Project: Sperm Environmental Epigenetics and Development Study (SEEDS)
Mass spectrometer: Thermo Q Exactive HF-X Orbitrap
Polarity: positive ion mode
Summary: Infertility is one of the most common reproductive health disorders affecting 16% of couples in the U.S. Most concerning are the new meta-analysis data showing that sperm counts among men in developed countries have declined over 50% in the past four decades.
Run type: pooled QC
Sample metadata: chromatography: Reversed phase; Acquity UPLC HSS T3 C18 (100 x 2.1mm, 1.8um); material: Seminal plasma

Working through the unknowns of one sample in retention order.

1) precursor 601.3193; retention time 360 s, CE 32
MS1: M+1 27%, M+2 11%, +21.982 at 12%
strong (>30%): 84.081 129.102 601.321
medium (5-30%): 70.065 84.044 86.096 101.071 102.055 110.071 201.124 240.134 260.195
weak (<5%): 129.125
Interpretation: Ion C26H45N6O10+, likely [M+H]+ of C26H44N6O10; structure open. Class: Polypeptides.
Peaks: m/z 70.065 C4H8N+ | m/z 84.044 C4H6NO+ | m/z 84.081 C5H10N+ | m/z 86.096 C5H12N+ | m/z 101.071 C4H9N2O+ | m/z 102.055 C4H8NO2+ | m/z 110.071 C5H8N3+ | m/z 129.102 C6H13N2O+ | m/z 201.124 C9H17N2O3+ | m/z 240.134 C11H18N3O3+ | m/z 601.321 precursor

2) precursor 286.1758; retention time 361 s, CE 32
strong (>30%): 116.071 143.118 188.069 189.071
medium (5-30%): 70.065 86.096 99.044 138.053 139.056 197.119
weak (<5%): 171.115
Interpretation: Ion C13H24N3O4+, likely [M+H]+ of C13H23N3O4; structure open. The spectrum may be mixed.

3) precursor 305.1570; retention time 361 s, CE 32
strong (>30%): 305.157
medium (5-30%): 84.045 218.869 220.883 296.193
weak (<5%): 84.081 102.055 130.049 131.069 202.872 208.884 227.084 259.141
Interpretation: Fragments with one fitting formula: 102.055 C4H8NO2+, 84.081 C5H10N+, 84.045 C4H6NO+. Possible markers: 84.081 (lysine or pipecolate immonium), 84.045 (glutamate or glutamine fragment). The spectrum may be mixed.

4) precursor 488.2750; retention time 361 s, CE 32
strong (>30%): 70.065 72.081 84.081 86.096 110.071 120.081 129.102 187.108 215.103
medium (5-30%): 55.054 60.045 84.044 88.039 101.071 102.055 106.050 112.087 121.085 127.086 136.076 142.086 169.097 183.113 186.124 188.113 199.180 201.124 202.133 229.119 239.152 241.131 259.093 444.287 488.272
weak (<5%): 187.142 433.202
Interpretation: Fragments with one fitting formula: 142.086 C7H12NO2+, 136.076 C8H10NO+, 129.102 C6H13N2O+, 127.086 C6H11N2O+, 120.081 C8H10N+, 112.087 C5H10N3+, 110.071 C5H8N3+, 106.050 C3H8NO3+, 102.055 C4H8NO2+, 101.071 C4H9N2O+, 88.039 C3H6NO2+, 86.096 C5H12N+, 84.081 C5H10N+, 84.044 C4H6NO+, 72.081 C4H10N+, 70.065 C4H8N+, 60.045 C2H6NO+, 55.054 C4H7+. Possible markers: 120.081 (phenylalanine immonium), 110.071 (histidine immonium), 86.096 (leucine or isoleucine immonium). Formula candidates: C26H38N3O6+ 0.34.

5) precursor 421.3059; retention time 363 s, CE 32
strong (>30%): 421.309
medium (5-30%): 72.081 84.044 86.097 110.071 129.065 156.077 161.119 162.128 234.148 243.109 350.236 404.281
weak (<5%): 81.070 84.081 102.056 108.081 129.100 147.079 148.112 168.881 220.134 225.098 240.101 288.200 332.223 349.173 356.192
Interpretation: Ion formula probably C24H41N2O4+.
Peaks: m/z 72.081 C4H10N+ | m/z 81.070 C6H9+ | m/z 84.044 C4H6NO+ | m/z 84.081 C5H10N+ | m/z 86.097 C5H12N+ | m/z 102.056 C4H8NO2+ | m/z 108.081 C7H10N+ | m/z 129.065 C5H9N2O2+ | m/z 148.112 C10H14N+ | m/z 161.119 C11H15N+• | m/z 162.128 C11H16N+ | m/z 220.134 C13H18NO2+ | m/z 234.148 C14H20NO2+ | m/z 332.223 C20H30NO3+ (C4H11NO lost) | m/z 404.281 C24H38NO4+ (NH3 lost) | m/z 421.309 precursor

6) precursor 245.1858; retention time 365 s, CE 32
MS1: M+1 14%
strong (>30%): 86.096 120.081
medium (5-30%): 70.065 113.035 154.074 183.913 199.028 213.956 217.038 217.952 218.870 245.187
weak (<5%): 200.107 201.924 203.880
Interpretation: Ion C12H25N2O3+, likely [M+H]+ of C12H24N2O3; structure open. Class: Carboxylic acids and derivatives. A better scan would help confirm this.
Peaks: m/z 70.065 C4H8N+ | m/z 86.096 C5H12N+ | m/z 113.035 C4H5N2O2+ | m/z 120.081 C8H10N+ | m/z 245.187 precursor

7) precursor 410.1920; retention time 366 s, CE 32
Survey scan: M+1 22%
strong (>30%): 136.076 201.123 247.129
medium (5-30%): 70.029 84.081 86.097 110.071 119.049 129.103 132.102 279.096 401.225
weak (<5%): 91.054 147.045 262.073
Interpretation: Tentatively Tyr-Ile-Asp, CCC(C)C(NC(=O)C(N)Cc1ccc(O)cc1)C(=O)NC(CC(=O)O)C(=O)O or a related isomer (C19H27N3O7, [M+H]+).
Peaks: m/z 70.029 C3H4NO+ | m/z 84.081 C5H10N+ | m/z 86.097 C5H12N+ | m/z 91.054 C7H7+ | m/z 110.071 C5H8N3+ | m/z 119.049 C8H7O+ | m/z 129.103 C6H13N2O+ | m/z 132.102 C6H14NO2+ | m/z 136.076 C8H10NO+ | m/z 147.045 C9H7O2+ | m/z 201.123 C9H17N2O3+ | m/z 247.129 C10H19N2O5+

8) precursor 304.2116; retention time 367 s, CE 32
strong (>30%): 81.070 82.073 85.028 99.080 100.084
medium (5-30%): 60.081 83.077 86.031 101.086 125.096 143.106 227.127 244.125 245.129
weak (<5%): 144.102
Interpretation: Fragments with one fitting formula: 125.096 C8H13O+, 99.080 C6H11O+, 85.028 C4H5O2+, 81.070 C6H9+, 60.081 C3H10N+. Possible markers: 85.028 (the acylcarnitine marker). The spectrum may be mixed.

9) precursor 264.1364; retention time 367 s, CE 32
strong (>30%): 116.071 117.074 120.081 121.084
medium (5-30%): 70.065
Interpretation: Fragments with one fitting formula: 120.081 C8H10N+, 116.071 C5H10NO2+, 70.065 C4H8N+. Possible markers: 120.081 (phenylalanine immonium). The spectrum may be mixed.

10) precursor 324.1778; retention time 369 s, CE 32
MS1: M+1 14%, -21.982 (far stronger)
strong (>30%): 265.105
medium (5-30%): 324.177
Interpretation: Likely the lipid CAR 8:1;O (C15H27NO5, [M+Na]+).
Peaks: m/z 265.105 C12H18NaO5+ (C3H9N lost) | m/z 324.177 precursor

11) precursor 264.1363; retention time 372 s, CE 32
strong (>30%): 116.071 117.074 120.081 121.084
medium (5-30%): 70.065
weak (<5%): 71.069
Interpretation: Fragments with one fitting formula: 120.081 C8H10N+, 116.071 C5H10NO2+, 70.065 C4H8N+. Possible markers: 120.081 (phenylalanine immonium). The spectrum may be mixed.

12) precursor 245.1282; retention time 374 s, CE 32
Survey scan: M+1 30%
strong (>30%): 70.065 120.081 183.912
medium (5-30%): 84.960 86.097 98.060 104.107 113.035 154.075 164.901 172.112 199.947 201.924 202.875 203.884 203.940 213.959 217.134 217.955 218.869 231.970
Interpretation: Mass differences fit CO to 217.134. Fragments with one fitting formula: 172.112 C12H14N+, 120.081 C8H10N+, 113.035 C4H5N2O2+, 104.107 C5H14NO+, 98.060 C5H8NO+, 86.097 C5H12N+, 70.065 C4H8N+. Possible markers: 120.081 (phenylalanine immonium), 70.065 (proline immonium).

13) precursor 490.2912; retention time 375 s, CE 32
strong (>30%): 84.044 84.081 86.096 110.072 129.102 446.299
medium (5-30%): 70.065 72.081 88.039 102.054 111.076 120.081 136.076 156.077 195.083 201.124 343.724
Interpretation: Fragments with one fitting formula: 156.077 C6H10N3O2+, 136.076 C8H10NO+, 129.102 C6H13N2O+, 120.081 C8H10N+, 86.096 C5H12N+, 84.081 C5H10N+, 84.044 C4H6NO+, 72.081 C4H10N+, 70.065 C4H8N+. Possible markers: 136.076 (tyrosine immonium), 120.081 (phenylalanine immonium), 86.096 (leucine or isoleucine immonium).

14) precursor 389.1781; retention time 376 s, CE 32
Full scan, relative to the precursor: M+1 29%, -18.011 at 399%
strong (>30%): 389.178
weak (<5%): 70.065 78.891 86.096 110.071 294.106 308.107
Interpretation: Ion formula probably C14H25N6O7+. This ion alone may not settle the call.
Peaks: m/z 70.065 C4H8N+ | m/z 86.096 C5H12N+ | m/z 110.071 C5H8N3+ | m/z 294.106 C8H16N5O7+ (C6H9N lost) | m/z 308.107 C8H16N6O7+• | m/z 389.178 precursor

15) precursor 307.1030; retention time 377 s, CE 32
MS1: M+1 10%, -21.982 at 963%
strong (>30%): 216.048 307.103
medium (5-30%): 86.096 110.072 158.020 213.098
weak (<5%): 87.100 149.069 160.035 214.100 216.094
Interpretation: Fragments with one fitting formula: 110.072 C5H8N3+, 86.096 C5H12N+. Possible markers: 110.072 (histidine immonium), 86.096 (leucine or isoleucine immonium).

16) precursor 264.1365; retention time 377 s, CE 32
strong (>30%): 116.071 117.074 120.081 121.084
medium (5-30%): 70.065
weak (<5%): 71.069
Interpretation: Fragments with one fitting formula: 120.081 C8H10N+, 116.071 C5H10NO2+, 70.065 C4H8N+. Possible markers: 120.081 (phenylalanine immonium). The spectrum may be mixed.
